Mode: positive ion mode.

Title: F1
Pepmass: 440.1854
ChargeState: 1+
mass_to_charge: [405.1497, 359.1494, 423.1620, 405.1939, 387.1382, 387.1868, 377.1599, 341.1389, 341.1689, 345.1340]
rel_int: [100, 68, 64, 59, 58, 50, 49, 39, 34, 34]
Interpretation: Losses from the precursor: NH3 to 423.1620, H2O + NH3 to 405.1497. It comes off at 3.8 min.

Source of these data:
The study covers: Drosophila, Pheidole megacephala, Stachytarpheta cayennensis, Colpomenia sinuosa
MS platform: Q Exactive
Preparation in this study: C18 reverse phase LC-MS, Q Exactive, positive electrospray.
Latitude and longitude as deposited: 21.64 N, 158.07 W
Material: seawater dissolved organic matter
Method: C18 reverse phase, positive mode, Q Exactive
Extract: methanol (100%)
Study: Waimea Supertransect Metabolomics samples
